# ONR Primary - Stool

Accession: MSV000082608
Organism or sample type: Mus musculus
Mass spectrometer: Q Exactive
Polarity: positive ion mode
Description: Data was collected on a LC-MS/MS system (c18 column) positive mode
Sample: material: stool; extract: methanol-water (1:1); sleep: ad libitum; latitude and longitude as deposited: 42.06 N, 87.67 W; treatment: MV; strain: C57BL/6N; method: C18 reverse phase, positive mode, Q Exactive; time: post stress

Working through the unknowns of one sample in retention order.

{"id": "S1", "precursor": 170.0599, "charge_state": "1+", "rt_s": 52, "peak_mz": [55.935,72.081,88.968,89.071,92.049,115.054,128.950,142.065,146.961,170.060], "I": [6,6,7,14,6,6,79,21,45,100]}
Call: Fragments: 142.065 C10H8N+, 115.054 C9H7+. Composition C11H8NO+; not identified further.

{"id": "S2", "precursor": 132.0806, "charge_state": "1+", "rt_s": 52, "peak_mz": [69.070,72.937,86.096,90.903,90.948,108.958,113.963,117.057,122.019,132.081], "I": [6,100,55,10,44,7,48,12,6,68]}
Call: Ion formula probably C9H10N+. Some main peaks are unassigned, so the spectrum may be mixed.

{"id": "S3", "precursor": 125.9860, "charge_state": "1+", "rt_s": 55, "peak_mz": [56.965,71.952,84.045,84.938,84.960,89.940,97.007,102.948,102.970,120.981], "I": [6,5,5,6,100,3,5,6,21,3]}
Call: Probably not a sample metabolite as such: calcium adduct ion, CaC3H4NO2+.

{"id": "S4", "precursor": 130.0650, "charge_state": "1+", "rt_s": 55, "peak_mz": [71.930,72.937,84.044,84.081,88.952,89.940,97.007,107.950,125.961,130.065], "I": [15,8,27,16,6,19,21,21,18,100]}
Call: Ion formula probably C9H8N+. Possibly formed in the source. Some main peaks are unassigned, so the spectrum may be mixed.

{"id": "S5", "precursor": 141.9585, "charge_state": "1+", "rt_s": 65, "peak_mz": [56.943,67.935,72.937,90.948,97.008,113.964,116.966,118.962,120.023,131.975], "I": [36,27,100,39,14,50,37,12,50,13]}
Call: Reads as inorganic or metal-containing ion.

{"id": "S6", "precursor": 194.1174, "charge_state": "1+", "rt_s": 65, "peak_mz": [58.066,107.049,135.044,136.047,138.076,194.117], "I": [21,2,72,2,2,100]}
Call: C11H16NO2+; most likely C11H16NO2 as [M]+. No structure assigned.
Chance of each structure for C11H16NO2 [M]+: (4-carboxyphenyl)methyl-trimethylazanium, C[N+](C)(C)Cc1ccc(C(=O)O)cc1 0.50; (3-carboxyphenyl)methyl-trimethylazanium, C[N+](C)(C)Cc1cccc(C(=O)O)c1 0.06; not listed 0.44

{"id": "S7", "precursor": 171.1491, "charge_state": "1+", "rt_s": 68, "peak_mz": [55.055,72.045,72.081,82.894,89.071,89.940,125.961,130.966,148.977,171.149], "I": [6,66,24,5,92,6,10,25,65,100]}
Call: Tentatively 3-Cyclohexyl-1,1-dimethylurea, CN(C)C(=O)NC1CCCCC1 (C9H18N2O, [M+H]+).
Chance of each structure for C9H18N2O [M+H]+: 3-Cyclohexyl-1,1-dimethylurea, CN(C)C(=O)NC1CCCCC1 0.58; not listed 0.42

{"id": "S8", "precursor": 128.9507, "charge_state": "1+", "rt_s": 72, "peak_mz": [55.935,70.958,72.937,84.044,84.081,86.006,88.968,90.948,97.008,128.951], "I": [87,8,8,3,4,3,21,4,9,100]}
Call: Reads as inorganic or metal-containing ion.

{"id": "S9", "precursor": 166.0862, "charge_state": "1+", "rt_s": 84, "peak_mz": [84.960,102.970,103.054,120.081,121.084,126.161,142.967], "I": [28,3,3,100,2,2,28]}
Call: Likely Phenylalanine, NC(Cc1ccccc1)C(=O)O (C9H11NO2, [M+H]+). A better scan would help confirm this.
Chance of each structure for C9H11NO2 [M+H]+: Phenylalanine, NC(Cc1ccccc1)C(=O)O 0.81; not listed 0.19

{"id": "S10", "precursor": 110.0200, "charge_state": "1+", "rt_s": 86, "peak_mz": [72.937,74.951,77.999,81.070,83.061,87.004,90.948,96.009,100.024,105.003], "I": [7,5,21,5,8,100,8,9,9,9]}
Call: Probably not a sample metabolite as such: magnesium adduct ion, MgC2H4N3O+.

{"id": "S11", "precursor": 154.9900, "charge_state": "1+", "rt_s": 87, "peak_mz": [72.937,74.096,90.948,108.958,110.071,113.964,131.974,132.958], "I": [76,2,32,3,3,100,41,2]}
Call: Reads as inorganic or metal-containing ion.

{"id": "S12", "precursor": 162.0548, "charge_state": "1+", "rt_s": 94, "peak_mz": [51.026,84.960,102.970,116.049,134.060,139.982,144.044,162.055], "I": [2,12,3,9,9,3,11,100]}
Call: Ion formula probably C9H8NO2+.
Chance of each structure for C9H7NO2 [M+H]+: quinoline-2,6-diol, Oc1ccc2nc(O)ccc2c1 0.06; Quinoline-4,8-diol, Oc1ccnc2c(O)cccc12 0.04; 2,8-Quinolinediol, O=c1ccc2cccc(O)c2[nH]1 0.04; 2,4-Quinolinediol, Oc1cc(O)c2ccccc2n1 0.04; not listed 0.82

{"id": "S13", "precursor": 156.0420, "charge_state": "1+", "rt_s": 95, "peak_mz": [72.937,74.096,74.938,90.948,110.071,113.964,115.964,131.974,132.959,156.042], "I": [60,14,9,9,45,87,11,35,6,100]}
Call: Ion formula probably C8H7NNaO+. This ion alone may not settle the call. Some main peaks are unassigned, so the spectrum may be mixed.

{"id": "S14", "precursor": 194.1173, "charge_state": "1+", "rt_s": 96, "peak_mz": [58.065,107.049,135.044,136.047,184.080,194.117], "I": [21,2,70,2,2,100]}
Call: Fragments: 135.044 C8H7O2+, 58.065 C3H8N+. C11H16NO2+; most likely C11H16NO2 as [M]+. No structure assigned.
Chance of each structure for C11H16NO2 [M]+: (4-carboxyphenyl)methyl-trimethylazanium, C[N+](C)(C)Cc1ccc(C(=O)O)cc1 0.50; (3-carboxyphenyl)methyl-trimethylazanium, C[N+](C)(C)Cc1cccc(C(=O)O)c1 0.06; not listed 0.44

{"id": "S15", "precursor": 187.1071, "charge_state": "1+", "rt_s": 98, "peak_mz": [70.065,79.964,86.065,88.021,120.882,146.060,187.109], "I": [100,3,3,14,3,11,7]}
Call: [M+H]+ of C8H14N2O3; a weak lead is H-pro-ala-oh, CC(NC(=O)C1CCCN1)C(=O)O or something close to it. A better scan would help confirm this.
Chance of each structure for C8H14N2O3 [M+H]+: H-pro-ala-oh, CC(NC(=O)C1CCCN1)C(=O)O 0.55; not listed 0.45

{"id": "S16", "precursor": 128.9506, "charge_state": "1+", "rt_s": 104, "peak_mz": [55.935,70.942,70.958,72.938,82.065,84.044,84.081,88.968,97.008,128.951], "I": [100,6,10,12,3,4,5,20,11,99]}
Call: Reads as inorganic or metal-containing ion.

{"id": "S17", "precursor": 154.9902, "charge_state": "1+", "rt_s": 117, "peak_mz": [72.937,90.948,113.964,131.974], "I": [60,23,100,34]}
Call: Reads as inorganic or metal-containing ion.

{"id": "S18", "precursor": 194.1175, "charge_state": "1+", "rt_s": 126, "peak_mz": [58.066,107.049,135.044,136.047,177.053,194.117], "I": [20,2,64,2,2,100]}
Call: C11H16NO2+; most likely C11H16NO2 as [M]+. No structure assigned.
Chance of each structure for C11H16NO2 [M]+: (4-carboxyphenyl)methyl-trimethylazanium, C[N+](C)(C)Cc1ccc(C(=O)O)cc1 0.50; (3-carboxyphenyl)methyl-trimethylazanium, C[N+](C)(C)Cc1cccc(C(=O)O)c1 0.06; not listed 0.44

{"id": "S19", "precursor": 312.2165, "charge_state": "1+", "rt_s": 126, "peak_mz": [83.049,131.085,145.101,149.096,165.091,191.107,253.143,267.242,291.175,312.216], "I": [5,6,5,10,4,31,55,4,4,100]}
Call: C17H30NO4+; most likely C17H30NO4 as [M]+. No structure assigned.

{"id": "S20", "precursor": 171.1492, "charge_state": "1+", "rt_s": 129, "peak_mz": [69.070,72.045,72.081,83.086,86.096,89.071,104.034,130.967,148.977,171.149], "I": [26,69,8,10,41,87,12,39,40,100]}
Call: Main product ions: 89.071 C3H9N2O+, 86.096 C5H12N+, 72.045 C3H6NO+. Tentatively 3-Cyclohexyl-1,1-dimethylurea, CN(C)C(=O)NC1CCCCC1 (C9H18N2O, [M+H]+).
Chance of each structure for C9H18N2O [M+H]+: 3-Cyclohexyl-1,1-dimethylurea, CN(C)C(=O)NC1CCCCC1 0.56; not listed 0.44

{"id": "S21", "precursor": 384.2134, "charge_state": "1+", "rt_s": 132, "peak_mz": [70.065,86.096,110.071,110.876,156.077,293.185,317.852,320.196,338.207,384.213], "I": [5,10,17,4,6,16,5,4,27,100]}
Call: Assigned ions: 338.207 C17H28N3O4+, 293.185 C16H25N2O3+, 110.071 C5H8N3+. C18H30N3O6+; most likely C18H29N3O6 as [M+H]+. No structure assigned.
Chance of each structure for C18H29N3O6 [M+H]+: O=C(O)CCCCCCCCCC(O)C(=O)NC(Cc1cnc[nH]1)C(=O)O (in silico) 0.12; O=C(CCCCCCCC(=O)OCCCO)NC(Cc1c[nH]cn1)C(=O)O (in silico) 0.03; not listed 0.85

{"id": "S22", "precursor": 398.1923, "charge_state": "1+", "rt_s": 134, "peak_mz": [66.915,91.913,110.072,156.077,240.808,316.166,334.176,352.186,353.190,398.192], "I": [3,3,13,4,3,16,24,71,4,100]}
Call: Ion formula probably C16H33NO8P+. A better scan would help confirm this.

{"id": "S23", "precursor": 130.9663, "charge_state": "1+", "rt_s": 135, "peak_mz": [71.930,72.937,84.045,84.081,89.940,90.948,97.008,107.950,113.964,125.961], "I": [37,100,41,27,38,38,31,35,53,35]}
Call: Probably not a sample metabolite as such: iron adduct ion, FeC2H5NO2+.

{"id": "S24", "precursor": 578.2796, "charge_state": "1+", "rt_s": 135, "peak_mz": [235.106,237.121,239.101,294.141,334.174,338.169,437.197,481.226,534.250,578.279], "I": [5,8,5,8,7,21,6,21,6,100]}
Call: C25H41N5NaO9+; most likely C25H41N5O9 as [M+Na]+. No structure assigned.

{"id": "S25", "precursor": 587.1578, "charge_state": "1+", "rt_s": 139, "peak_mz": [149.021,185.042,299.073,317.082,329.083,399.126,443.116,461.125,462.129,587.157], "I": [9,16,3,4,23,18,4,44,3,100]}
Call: Peaks explained: 461.125 C17H26NaO13+, 399.126 C16H24NaO10+, 329.083 C12H18NaO9+, 299.073 C11H16NaO8+, 185.042 C6H10NaO5+, 149.021 C6H6NaO3+. [M+Na]+ of C23H32O16; probably Cc1occc(=O)c1OC1OC(COC(=O)CC(C)(O)CC(=O)O)C(O)C(O)C1OC1OCC(O)(CO)C1O or a near isomer. Likely class: Saccharolipids.
Chance of each structure for C23H32O16 [M+Na]+: Cc1occc(=O)c1OC1OC(COC(=O)CC(C)(O)CC(=O)O)C(O)C(O)C1OC1OCC(O)(CO)C1O 0.71; not listed 0.29

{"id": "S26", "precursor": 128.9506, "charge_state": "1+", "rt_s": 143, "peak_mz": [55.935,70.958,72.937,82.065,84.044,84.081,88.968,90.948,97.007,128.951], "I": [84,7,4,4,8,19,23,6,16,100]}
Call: Reads as inorganic or metal-containing ion.

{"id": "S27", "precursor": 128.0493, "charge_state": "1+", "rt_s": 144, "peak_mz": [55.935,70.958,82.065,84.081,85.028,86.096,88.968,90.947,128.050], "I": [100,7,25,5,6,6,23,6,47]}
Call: Composition C9H6N+; not identified further. This ion alone may not settle the call. Some main peaks are unassigned, so the spectrum may be mixed.

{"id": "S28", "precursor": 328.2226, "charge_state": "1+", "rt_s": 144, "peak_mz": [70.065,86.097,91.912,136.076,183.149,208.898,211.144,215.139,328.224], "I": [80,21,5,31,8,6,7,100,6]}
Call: Fragment formulas: 215.139 C10H19N2O3+, 211.144 C11H19N2O2+, 183.149 C10H19N2O+, 136.076 C8H10NO+, 86.097 C5H12N+, 70.065 C4H8N+. [M+H]+ of C16H29N3O4; a weak lead is Ile-Pro-Val, CCC(C)C(N)C(=O)N1CCCC1C(=O)NC(C(=O)O)C(C)C or something close to it.

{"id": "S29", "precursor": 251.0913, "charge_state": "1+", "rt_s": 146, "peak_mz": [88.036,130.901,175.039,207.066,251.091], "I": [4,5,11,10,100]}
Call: Assigned ions: 207.066 C11H11O4+, 175.039 C10H7O3+. Ion formula probably C13H15O5+.
Chance of each structure: COC(=O)c1ccc2c(c1)OCCC21OCCO1 as [M+H]+ 0.30; COc1cc(C=CC(=O)OCCO)cc(OC)c1O as [M+H-H2O]+ 0.12; ethenyl (E)-3-(4-hydroxy-3,5-dimethoxyphenyl)prop-2-enoate, C=COC(=O)C=Cc1cc(OC)c(O)c(OC)c1 as [M+H]+ 0.06; not listed 0.52

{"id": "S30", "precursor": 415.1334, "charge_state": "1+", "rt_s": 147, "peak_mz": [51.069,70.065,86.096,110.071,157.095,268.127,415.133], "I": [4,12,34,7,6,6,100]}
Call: Tentatively COC(=O)NC(C(=O)OC)C(O)Cc1c(C)nc2n(C)c3nc[nH]c3c(=O)n12 (C16H20N6O6, [M+Na]+). Likely class: Carboxylic acids and derivatives. This ion alone may not settle the call.

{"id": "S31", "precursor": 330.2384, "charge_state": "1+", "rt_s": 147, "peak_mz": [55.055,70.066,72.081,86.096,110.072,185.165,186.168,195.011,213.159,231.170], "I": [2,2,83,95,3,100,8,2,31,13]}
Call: C16H32N3O4+; most likely C16H31N3O4 as [M+H]+. No structure assigned.
Chance of each structure for C16H31N3O4 [M+H]+: Leu-Val-Val, CC(C)CC(N)C(=O)NC(C(=O)NC(C(=O)O)C(C)C)C(C)C 0.11; Ile-Val-Val, CCC(C)C(N)C(=O)NC(C(=O)NC(C(=O)O)C(C)C)C(C)C 0.05; Val-Ile-Val, CCC(C)C(NC(=O)C(N)C(C)C)C(=O)NC(C(=O)O)C(C)C 0.05; Val-Leu-Val, CC(C)CC(NC(=O)C(N)C(C)C)C(=O)NC(C(=O)O)C(C)C 0.03; not listed 0.76

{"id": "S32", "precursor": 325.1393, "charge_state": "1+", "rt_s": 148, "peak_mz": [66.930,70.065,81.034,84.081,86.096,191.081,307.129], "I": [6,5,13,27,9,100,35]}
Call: Tentatively Quinoxalinedione + 2Methyl +, Cc1cc2[nH]c(=O)c(=O)n(CC(O)C(O)C(O)CO)c2cc1C (C15H20N2O6, [M+H]+).
Chance of each structure for C15H20N2O6 [M+H]+: Quinoxalinedione + 2Methyl +, Cc1cc2[nH]c(=O)c(=O)n(CC(O)C(O)C(O)CO)c2cc1C 0.66; not listed 0.34

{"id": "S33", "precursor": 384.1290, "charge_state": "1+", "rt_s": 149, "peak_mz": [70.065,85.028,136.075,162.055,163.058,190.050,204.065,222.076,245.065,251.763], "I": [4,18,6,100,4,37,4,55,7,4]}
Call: Fragments: 222.076 C11H12NO4+, 190.050 C10H8NO3+, 162.055 C9H8NO2+. C17H22NO9+; most likely C17H21NO9 as [M+H]+. No structure assigned.

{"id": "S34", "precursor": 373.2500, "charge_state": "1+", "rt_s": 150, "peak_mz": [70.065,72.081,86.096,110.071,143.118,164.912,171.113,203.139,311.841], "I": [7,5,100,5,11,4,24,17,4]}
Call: Low-mass fragments fit 171.113 C8H15N2O2+, 143.118 C7H15N2O+, 86.096 C5H12N+, 70.065 C4H8N+. Commonly read as 86.096 (leucine or isoleucine immonium), though other structures fit.
